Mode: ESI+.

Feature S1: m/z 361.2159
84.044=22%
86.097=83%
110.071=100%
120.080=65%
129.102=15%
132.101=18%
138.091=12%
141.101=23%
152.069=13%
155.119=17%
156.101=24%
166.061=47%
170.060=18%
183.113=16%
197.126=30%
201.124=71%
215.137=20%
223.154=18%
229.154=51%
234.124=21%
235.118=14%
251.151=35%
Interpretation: Small ions: 156.101 C8H14NO2+, 138.091 C8H12NO+, 120.080 C8H10N+, 86.097 C5H12N+, 84.044 C4H6NO+. Retention time: 4.0 min.

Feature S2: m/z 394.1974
70.066=18%
72.082=32%
84.081=19% <C5H10N+>
86.096=39% <C5H12N+>
102.054=27% <C4H8NO2+>
104.053=35%
110.071=19% <C5H8N3+>
120.080=100% <C8H10N+>
129.102=26% <C6H13N2O+>
132.103=13%
136.074=80% <C8H10NO+>
156.075=17% <C6H10N3O2+>
166.087=56% <C9H12NO2+>
188.073=44%
197.127=36% <C10H17N2O2+>
201.123=47% <C9H17N2O3+>
229.117=14% <C10H17N2O4+>
229.153=26% <C11H21N2O3+>
231.111=21% <C13H15N2O2+>
233.096=18% <C17H13O+>
243.134=23% <C11H19N2O4+>
277.119=17% <C17H15N3O+•>
Interpretation: [M+H]+ of C19H27N3O6; probably Glu-Val-Phe, CC(C)C(NC(=O)C(N)CCC(=O)O)C(=O)NC(Cc1ccccc1)C(=O)O or a near isomer. Retention time: 3.8 min.
Structure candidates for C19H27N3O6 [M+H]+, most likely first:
  Glu-Val-Phe, CC(C)C(NC(=O)C(N)CCC(=O)O)C(=O)NC(Cc1ccccc1)C(=O)O (7%)
  Glu-Phe-Val, CC(C)C(NC(=O)C(Cc1ccccc1)NC(=O)C(N)CCC(=O)O)C(=O)O (4%)
  none of these (89%)

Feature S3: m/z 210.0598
68.999=20%
83.061=4%
87.010=12%
109.073=5%
111.007=67% <C5H3O3+ (CH9NO4 lost)>
115.002=4% <C4H3O4+ (C2H9NO3 lost)>
120.079=4%
121.075=4%
122.059=6%
124.086=38%
129.018=45% <C5H5O4+ (CH7NO3 lost)>
137.047=5%
139.002=100%
140.005=6%
147.027=4%
148.075=4%
148.094=5%
150.054=16%
151.059=5%
151.085=4%
157.013=12% <C6H5O5+ (2 H2O + NH3 lost)>
170.092=4%
Interpretation: Likely Citric acid, O=C(O)CC(O)(CC(=O)O)C(=O)O (C6H8O7, [M+NH4]+). Retention time: 0.5 min.
Structure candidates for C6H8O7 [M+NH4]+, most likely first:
  Citric acid, O=C(O)CC(O)(CC(=O)O)C(=O)O (76%)
  none of these (24%)

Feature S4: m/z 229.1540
69.071=6%
70.066=25%
72.082=27%
84.081=22%
86.097=86% <C5H12N+>
94.066=3%
110.071=8%
116.070=100% <C5H10NO2+>
117.074=3%
118.065=3%
121.074=5%
129.101=11% <C6H13N2O+>
130.085=10% <C6H12NO2+ (C5H9NO lost)>
136.077=3%
147.114=3%
149.055=3%
185.070=3%
194.154=9%
199.124=9%
200.072=8%
212.170=3%
213.168=4%
Interpretation: Likely formula C11H20N2O3 ([M+H]+, ion C11H21N2O3+). A better scan would help confirm this. Retention time: 3.3 min.
Structure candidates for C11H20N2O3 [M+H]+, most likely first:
  Leucylproline, CC(C)CC(N)C(=O)N1CCCC1C(=O)O (14%)
  H-Ile-Pro-OH, CCC(C)C(N)C(=O)N1CCCC1C(=O)O (3%)
  none of these (83%)

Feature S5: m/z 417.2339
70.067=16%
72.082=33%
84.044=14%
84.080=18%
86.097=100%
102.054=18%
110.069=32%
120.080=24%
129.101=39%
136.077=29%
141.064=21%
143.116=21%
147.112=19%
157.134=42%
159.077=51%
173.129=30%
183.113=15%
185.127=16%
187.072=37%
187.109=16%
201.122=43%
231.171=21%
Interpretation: Small ions: 157.134 C8H17N2O+, 147.112 C6H15N2O2+, 141.064 C6H9N2O2+, 120.080 C8H10N+, 102.054 C4H8NO2+, 86.097 C5H12N+, 84.080 C5H10N+, 84.044 C4H6NO+. Retention time: 3.6 min.

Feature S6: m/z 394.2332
72.081=7%
84.045=5%
86.097=10% <C5H12N+>
102.055=5% <C4H8NO2+>
110.071=16% <C5H8N3+>
120.080=34% <C8H10N+>
129.102=11% <C6H13N2O+>
130.066=5%
130.088=6%
136.075=100% <C8H10NO+>
137.075=6%
155.082=5%
156.076=8% <C6H10N3O2+>
159.091=6% <C10H11N2+>
183.113=6%
197.127=7% <C10H17N2O2+>
200.071=8%
217.133=5% <C13H17N2O+>
223.156=7%
235.142=14% <C13H19N2O2+>
244.161=5%
259.078=6%
Interpretation: Likely formula C20H31N3O5 ([M+H]+, ion C20H32N3O5+). Retention time: 3.9 min.
Structure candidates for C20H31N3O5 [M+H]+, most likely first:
  Tyr-Val-Leu, CC(C)CC(NC(=O)C(NC(=O)C(N)Cc1ccc(O)cc1)C(C)C)C(=O)O (16%)
  Tyr-Val-Ile, CCC(C)C(NC(=O)C(NC(=O)C(N)Cc1ccc(O)cc1)C(C)C)C(=O)O (12%)
  Tyr-Leu-Val, CC(C)CC(NC(=O)C(N)Cc1ccc(O)cc1)C(=O)NC(C(=O)O)C(C)C (6%)
  Val-Tyr-Ile, CCC(C)C(NC(=O)C(Cc1ccc(O)cc1)NC(=O)C(N)C(C)C)C(=O)O (6%)
  Tyr-Ile-Val, CCC(C)C(NC(=O)C(N)Cc1ccc(O)cc1)C(=O)NC(C(=O)O)C(C)C (4%)
  none of these (56%)

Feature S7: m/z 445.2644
70.067=14%
86.097=77% <C5H12N+>
102.054=15% <C4H8NO2+>
110.072=18%
120.080=55% <C8H10N+>
129.102=22% <C6H13N2O+>
132.101=21% <C6H14NO2+>
136.075=32% <C8H10NO+>
143.117=16% <C7H15N2O+>
157.132=30% <C8H17N2O+>
159.091=15% <C10H11N2+>
171.113=16% <C8H15N2O2+>
173.128=15% <C8H17N2O2+>
185.128=21% <C9H17N2O2+>
186.124=14% <C8H16N3O2+>
187.106=14%
201.123=19% <C9H17N2O3+>
203.137=26% <C9H19N2O3+>
215.138=100% <C10H19N2O3+>
229.154=26% <C11H21N2O3+>
242.151=14%
243.133=37% <C11H19N2O4+>
Interpretation: Likely formula C20H36N4O7 ([M+H]+, ion C20H37N4O7+). Retention time: 3.8 min.

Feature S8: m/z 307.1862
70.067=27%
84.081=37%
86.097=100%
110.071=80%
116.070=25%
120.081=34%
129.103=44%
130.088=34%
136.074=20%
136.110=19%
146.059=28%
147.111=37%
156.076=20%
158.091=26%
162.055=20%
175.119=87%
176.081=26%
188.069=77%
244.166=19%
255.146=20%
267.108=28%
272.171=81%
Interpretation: Small ions: 158.091 C6H12N3O2+, 156.076 C6H10N3O2+, 129.103 C6H13N2O+, 116.070 C5H10NO2+, 110.071 C5H8N3+, 86.097 C5H12N+, 84.081 C5H10N+. Candidate ion formulas, none certain: C13H27N2O6+ (score 0.11, explains 56%). Retention time: 3.4 min.

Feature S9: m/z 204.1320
70.066=9% <C4H8N+>
71.061=15%
72.081=6% <C4H10N+>
84.044=10% <C4H6NO+>
84.082=10%
85.028=16% <C4H5O2+>
88.086=6% <C3H10N3+>
96.044=6% <C5H6NO+>
97.029=7%
98.061=7% <C5H8NO+>
116.071=5% <C5H10NO2+ (C3H8N2O lost)>
126.055=6% <C6H8NO2+ (C2H10N2O lost)>
130.086=6% <C6H12NO2+ (C2H6N2O lost)>
134.080=10% <C5H12NO3+ (C3H6N2 lost)>
138.054=18%
144.064=9% <C6H10NO3+ (C2H8N2 lost)>
146.996=7%
158.128=100% <C7H16N3O+ (CH2O2 lost)>
159.131=9%
170.091=12% <C7H12N3O2+ (CH6O lost)>
202.114=7%
204.134=33% <C8H18N3O3+ precursor>
Interpretation: Tentative composition C8H18N3O3+. Retention time: 0.5 min.

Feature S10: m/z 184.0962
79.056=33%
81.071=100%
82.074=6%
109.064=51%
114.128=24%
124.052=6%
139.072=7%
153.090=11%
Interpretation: Tentative composition C9H14NO3+. This spectrum alone may not be enough to confirm it. Retention time: 3.8 min.

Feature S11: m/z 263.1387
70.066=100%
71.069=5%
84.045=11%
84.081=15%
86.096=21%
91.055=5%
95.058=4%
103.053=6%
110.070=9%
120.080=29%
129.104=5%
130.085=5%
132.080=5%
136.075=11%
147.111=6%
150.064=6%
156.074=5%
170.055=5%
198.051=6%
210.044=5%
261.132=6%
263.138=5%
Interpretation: Tentative composition C14H19N2O3+. Retention time: 3.3 min.

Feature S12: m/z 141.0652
68.049=5% <C4H6N+ (C2H3NO2 lost)>
81.045=100% <C4H5N2+ (C2H4O2 lost)>
82.047=9%
84.080=12%
93.045=78% <C5H5N2+ (CH4O2 lost)>
94.029=5% <C5H4NO+ (CH5NO lost)>
94.050=9%
95.060=93% <C5H7N2+ (CH2O2 lost)>
96.045=9% <C5H6NO+ (CH3NO lost)>
96.068=9%
98.060=7% <C5H8NO+ (HNCO lost)>
109.039=9% <C5H5N2O+ (CH4O lost)>
111.054=9% <C5H7N2O+ (CH2O lost)>
112.038=12% <C5H6NO2+ (CH3N lost)>
121.040=33%
122.041=6%
123.054=15%
123.090=10%
127.049=6% <C5H7N2O2+ (CH2 lost)>
139.049=14%
139.086=9%
141.064=8% <C6H9N2O2+ precursor>
Interpretation: Likely formula C6H8N2O2 ([M+H]+, ion C6H9N2O2+). A better scan would help confirm this. Retention time: 0.4 min.
Structure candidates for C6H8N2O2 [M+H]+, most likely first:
  imidazole propionate, O=C(O)CCc1c[nH]cn1 (29%)
  1-hydroxy-3-(1H-imidazol-4-yl)propan-2-one, O=C(CO)Cc1c[nH]cn1 (3%)
  none of these (68%)

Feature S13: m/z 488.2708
70.067=31%
86.097=88%
102.055=25% <C4H8NO2+>
110.072=27%
120.080=27% <C8H10N+>
129.064=26% <C5H9N2O2+>
129.102=33% <C6H13N2O+>
136.076=30% <C8H10NO+>
143.117=20% <C7H15N2O+>
147.075=27%
171.113=17% <C8H15N2O2+>
197.128=26% <C10H17N2O2+>
201.122=39% <C9H17N2O3+>
213.089=18%
215.138=100% <C10H19N2O3+>
229.115=25% <C8H15N5O3+•>
230.114=18%
231.097=22% <C9H15N2O5+>
243.133=41% <C11H19N2O4+>
247.109=23% <C16H13N3+•>
258.110=22%
263.137=44% <C14H19N2O3+>
Interpretation: Tentative composition C21H38N5O8+. Retention time: 3.6 min.

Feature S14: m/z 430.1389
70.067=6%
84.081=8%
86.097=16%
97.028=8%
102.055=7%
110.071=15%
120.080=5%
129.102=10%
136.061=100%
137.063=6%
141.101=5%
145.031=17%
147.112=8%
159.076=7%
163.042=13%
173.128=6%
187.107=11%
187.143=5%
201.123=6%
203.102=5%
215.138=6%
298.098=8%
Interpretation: Small ions: 159.076 C6H11N2O3+, 147.112 C6H15N2O2+, 129.102 C6H13N2O+, 120.080 C8H10N+, 102.055 C4H8NO2+, 84.081 C5H10N+. Retention time: 3.4 min.

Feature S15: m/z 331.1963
70.066=32%
72.080=20% <C4H10N+>
84.045=37%
84.081=47% <C5H10N+>
86.098=100%
102.055=35% <C4H8NO2+>
110.071=45% <C5H8N3+>
120.080=19% <C8H10N+>
127.086=26% <C6H11N2O+>
129.101=65% <C6H13N2O+>
130.087=22%
132.100=26%
136.074=26% <C6H8N4+•>
141.101=25% <C7H13N2O+>
147.114=18%
155.081=40% <C7H11N2O2+>
169.096=24% <C8H13N2O2+>
173.092=23% <C7H13N2O3+>
185.164=30% <C10H21N2O+>
186.122=21% <C8H16N3O2+>
187.106=42%
215.136=16%
Interpretation: Composition C14H27N4O5+; not identified further. A better scan would help confirm this. Retention time: 3.2 min.

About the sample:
Organism or sample type: Mus musculus
Acquired on: maXis
Study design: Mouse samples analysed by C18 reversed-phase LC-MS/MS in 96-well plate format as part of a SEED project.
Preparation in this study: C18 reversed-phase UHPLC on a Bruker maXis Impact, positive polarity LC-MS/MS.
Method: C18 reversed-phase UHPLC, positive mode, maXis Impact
Data set: SEED - select analysis files
